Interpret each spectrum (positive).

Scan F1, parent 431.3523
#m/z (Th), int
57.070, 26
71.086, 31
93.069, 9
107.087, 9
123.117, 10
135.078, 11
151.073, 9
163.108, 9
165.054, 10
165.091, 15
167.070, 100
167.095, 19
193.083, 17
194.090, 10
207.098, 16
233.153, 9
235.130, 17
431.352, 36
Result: Small ions: 165.091 C10H13O2+, 123.117 C9H15+, 93.069 C7H9+, 57.070 C4H9+.

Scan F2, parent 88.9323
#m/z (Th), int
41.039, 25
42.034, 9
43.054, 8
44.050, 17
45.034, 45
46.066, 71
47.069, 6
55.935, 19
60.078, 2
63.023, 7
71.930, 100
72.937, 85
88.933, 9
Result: Likely iron adduct ion: FeHO2+. (p = 0.97).

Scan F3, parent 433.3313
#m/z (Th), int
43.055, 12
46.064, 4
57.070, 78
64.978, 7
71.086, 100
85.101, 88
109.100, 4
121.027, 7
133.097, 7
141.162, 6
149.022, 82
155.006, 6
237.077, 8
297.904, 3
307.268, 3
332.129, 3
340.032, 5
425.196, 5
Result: Ion C27H45O4+, likely [M+H]+ of C27H44O4; structure open. Class: Benzene and substituted derivatives. (p = 0.90).
Chance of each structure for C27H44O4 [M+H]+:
  CC(C)CCCCCCCOC(=O)c1ccccc1C(=O)OCCCCCCC(C)C 0.14
  2-O-decyl 1-O-nonyl benzene-1,2-dicarboxylate, CCCCCCCCCCOC(=O)c1ccccc1C(=O)OCCCCCCCCC 0.09
  not listed 0.77
Peak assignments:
  149.022 C8H5O3+
  85.101 C6H13+
  71.086 C5H11+
  57.070 C4H9+
  43.055 C3H7+

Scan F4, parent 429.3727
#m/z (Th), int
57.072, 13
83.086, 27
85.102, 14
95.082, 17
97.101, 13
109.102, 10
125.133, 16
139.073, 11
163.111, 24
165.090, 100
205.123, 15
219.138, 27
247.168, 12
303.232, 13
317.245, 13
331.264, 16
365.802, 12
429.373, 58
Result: Ion formula probably C29H49O2+. (p = 0.88).
Peak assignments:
  429.373 C29H49O2+ (precursor)
  331.264 C22H35O2+ loss of C7H14
  317.245 C21H33O2+
  303.232 C20H31O2+
  247.168 C16H23O2+
  219.138 C14H19O2+
  165.090 C10H13O2+
  163.111 C11H15O+
  125.133 C9H17+
  97.101 C7H13+
  85.102 C6H13+
  83.086 C6H11+

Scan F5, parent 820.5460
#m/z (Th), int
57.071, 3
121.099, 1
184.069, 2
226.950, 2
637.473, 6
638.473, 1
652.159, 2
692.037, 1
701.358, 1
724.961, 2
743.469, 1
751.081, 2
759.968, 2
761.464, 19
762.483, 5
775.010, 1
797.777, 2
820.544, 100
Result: Ion formula probably C44H80NNaO9P+.

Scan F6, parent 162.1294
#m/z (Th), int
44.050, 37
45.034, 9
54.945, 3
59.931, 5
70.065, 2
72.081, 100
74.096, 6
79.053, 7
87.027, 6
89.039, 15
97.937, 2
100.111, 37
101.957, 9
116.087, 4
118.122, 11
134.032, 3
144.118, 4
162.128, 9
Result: Small ions: 100.111 C6H14N+, 89.039 C7H5+, 74.096 C4H12N+, 44.050 C2H6N+.

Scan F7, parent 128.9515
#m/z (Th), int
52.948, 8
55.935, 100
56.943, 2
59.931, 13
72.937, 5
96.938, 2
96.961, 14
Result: Likely inorganic or metal-containing ion. (p = 0.80).

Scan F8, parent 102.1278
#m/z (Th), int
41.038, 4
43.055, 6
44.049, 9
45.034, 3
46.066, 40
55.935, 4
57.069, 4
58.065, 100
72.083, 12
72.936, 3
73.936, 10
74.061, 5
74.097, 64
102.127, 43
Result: Likely Triethylamine, CCN(CC)CC (C6H15N, [M+H]+). (p = 0.80).
Chance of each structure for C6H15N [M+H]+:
  Triethylamine, CCN(CC)CC 0.80
  not listed 0.20
Peak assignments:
  102.127 C6H16N+ (precursor)
  74.097 C4H12N+ loss of C2H4
  58.065 C3H8N+ loss of C3H8
  46.066 C2H8N+ loss of C4H8
  44.049 C2H6N+ loss of C4H10
  43.055 C3H7+ loss of C3H9N
  41.038 C3H5+ loss of C3H11N

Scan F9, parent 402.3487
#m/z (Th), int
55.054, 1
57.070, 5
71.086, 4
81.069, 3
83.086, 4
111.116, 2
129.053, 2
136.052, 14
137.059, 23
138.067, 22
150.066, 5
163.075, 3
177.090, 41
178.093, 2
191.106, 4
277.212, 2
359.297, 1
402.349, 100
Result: Small ions: 71.086 C5H11+, 57.070 C4H9+.

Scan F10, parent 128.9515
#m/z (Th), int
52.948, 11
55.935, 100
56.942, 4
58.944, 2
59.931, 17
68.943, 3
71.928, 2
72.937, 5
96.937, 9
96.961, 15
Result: Likely inorganic or metal-containing ion. (p = 0.80).

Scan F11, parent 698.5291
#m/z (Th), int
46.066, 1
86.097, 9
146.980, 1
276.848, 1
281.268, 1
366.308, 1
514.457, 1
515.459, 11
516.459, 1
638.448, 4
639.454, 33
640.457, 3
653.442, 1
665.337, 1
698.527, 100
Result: Neutral losses: C3H9N to 639.454. Small ions: 86.097 C5H12N+.

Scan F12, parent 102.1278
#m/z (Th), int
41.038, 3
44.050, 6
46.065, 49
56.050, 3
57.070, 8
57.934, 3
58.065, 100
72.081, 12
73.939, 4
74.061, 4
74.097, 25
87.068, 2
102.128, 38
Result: Likely Triethylamine, CCN(CC)CC (C6H15N, [M+H]+). (p = 0.80).
Chance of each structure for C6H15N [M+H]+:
  Triethylamine, CCN(CC)CC 0.80
  not listed 0.20
Peak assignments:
  102.128 C6H16N+ (precursor)
  74.097 C4H12N+ loss of C2H4
  72.081 C4H10N+ loss of C2H6
  58.065 C3H8N+ loss of C3H8
  57.070 C4H9+ loss of C2H7N
  46.065 C2H8N+ loss of C4H8

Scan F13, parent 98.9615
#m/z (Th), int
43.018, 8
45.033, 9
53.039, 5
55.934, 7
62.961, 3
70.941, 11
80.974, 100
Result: Likely inorganic or metal-containing ion. (p = 0.80).

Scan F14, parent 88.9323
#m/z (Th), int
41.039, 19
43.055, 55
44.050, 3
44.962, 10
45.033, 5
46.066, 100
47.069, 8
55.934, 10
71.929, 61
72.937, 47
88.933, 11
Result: Likely iron adduct ion: FeHO2+. (p = 0.97).

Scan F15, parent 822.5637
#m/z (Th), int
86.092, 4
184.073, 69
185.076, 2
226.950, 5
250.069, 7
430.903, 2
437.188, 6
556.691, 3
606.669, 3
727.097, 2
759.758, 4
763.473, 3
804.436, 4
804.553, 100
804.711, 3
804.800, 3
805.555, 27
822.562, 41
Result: Likely the lipid PC 38:6;O (C46H80NO9P, [M+H]+). (p = 0.78).
Peak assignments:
  822.562 C46H81NO9P+ (precursor)
  804.553 C46H79NO8P+ loss of H2O
  250.069 C5H17NO8P+
  184.073 C5H15NO4P+

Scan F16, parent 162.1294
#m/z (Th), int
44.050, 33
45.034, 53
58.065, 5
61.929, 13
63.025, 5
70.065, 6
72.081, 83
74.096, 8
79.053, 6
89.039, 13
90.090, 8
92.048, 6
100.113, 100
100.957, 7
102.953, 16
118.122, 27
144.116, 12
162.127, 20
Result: Small ions: 89.039 C7H5+, 74.096 C4H12N+, 72.081 C4H10N+, 70.065 C4H8N+, 58.065 C3H8N+, 44.050 C2H6N+.

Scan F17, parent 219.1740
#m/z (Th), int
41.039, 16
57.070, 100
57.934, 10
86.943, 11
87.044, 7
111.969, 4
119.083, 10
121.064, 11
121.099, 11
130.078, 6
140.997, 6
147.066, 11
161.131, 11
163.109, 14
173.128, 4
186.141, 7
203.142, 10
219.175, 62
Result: Ion formula probably C15H23O+. This spectrum alone may not be enough to confirm it. (p = 0.84).
Chance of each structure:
  3,5-Di-tert-butylbenzaldehyde, CC(C)(C)c1cc(C=O)cc(C(C)(C)C)c1 as [M+H]+ 0.25
  3,5-Di-tert-butyl-4-hydroxybenzyl alcohol, CC(C)(C)c1cc(CO)cc(C(C)(C)C)c1O as [M+H-H2O]+ 0.06
  not listed 0.69
Peak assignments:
  219.175 C15H23O+ (precursor)
  203.142 C14H19O+ loss of CH4
  121.064 C8H9O+ loss of C7H14
  57.070 C4H9+
  41.039 C3H5+

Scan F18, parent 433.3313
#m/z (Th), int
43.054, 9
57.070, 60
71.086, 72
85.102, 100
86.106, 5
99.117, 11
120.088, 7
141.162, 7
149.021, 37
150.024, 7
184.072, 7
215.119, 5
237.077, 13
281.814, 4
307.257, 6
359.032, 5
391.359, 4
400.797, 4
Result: [M+H]+ of C27H44O4; a weak lead is CCCCCCCCCCOC(=O)c1ccccc1C(=O)OCCC(C)CC(C)(C)C or something close to it. (p = 0.52).
Peak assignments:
  99.117 C7H15+
  85.102 C6H13+
  71.086 C5H11+
  57.070 C4H9+
  43.054 C3H7+

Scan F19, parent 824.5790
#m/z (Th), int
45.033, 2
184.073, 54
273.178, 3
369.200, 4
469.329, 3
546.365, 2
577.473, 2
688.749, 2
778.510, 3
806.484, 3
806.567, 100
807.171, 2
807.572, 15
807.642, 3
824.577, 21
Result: Likely the lipid PC 38:5;O (C46H82NO9P, [M+H]+). (p = 0.86).
Peak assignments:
  824.577 C46H83NO9P+ (precursor)
  806.567 C46H81NO8P+ loss of H2O
  184.073 C5H15NO4P+

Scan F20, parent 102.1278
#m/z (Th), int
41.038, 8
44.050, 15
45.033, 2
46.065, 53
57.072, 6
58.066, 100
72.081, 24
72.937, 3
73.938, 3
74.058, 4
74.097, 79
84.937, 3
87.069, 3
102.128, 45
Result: The ion is C6H16N+. Class: Organonitrogen compounds. (p = 1.00).
Peak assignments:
  102.128 C6H16N+ (precursor)
  74.097 C4H12N+ loss of C2H4
  72.081 C4H10N+ loss of C2H6
  46.065 C2H8N+ loss of C4H8
  44.050 C2H6N+ loss of C4H10
  41.038 C3H5+ loss of C3H11N

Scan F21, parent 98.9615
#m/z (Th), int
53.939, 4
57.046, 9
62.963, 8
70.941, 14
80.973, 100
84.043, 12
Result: Likely inorganic or metal-containing ion. (p = 0.80).

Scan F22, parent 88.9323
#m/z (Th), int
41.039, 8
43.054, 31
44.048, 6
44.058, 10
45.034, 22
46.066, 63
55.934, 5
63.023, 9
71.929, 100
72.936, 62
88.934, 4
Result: Likely iron adduct ion: FeHO2+. (p = 0.97).

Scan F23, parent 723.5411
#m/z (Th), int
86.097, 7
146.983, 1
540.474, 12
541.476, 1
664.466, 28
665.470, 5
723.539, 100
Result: Tentatively the lipid SM 34:2;O2 (C39H77N2O6P, [M+Na]+). (p = 0.53).
Peak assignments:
  723.539 C39H77N2NaO6P+ (precursor)
  664.466 C36H68NNaO6P+ loss of C3H9N
  86.097 C5H12N+

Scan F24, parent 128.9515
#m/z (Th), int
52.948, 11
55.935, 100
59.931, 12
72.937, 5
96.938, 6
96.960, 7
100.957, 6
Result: Likely inorganic or metal-containing ion. (p = 0.80).

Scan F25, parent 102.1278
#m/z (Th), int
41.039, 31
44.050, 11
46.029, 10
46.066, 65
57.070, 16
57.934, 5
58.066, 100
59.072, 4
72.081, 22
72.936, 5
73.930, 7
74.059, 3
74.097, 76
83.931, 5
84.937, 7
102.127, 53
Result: Likely Triethylamine, CCN(CC)CC (C6H15N, [M+H]+). (p = 0.80).
Chance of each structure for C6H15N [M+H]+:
  Triethylamine, CCN(CC)CC 0.80
  not listed 0.20
Peak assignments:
  102.127 C6H16N+ (precursor)
  74.097 C4H12N+ loss of C2H4
  72.081 C4H10N+ loss of C2H6
  58.066 C3H8N+ loss of C3H8
  57.070 C4H9+ loss of C2H7N
  46.066 C2H8N+ loss of C4H8
  44.050 C2H6N+ loss of C4H10
  41.039 C3H5+ loss of C3H11N

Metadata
Species: Homo sapiens
Acquired on: 6545 Q-TOF LC/MS
Project: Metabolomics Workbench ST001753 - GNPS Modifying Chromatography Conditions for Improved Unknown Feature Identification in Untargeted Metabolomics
Keywords: GNPS
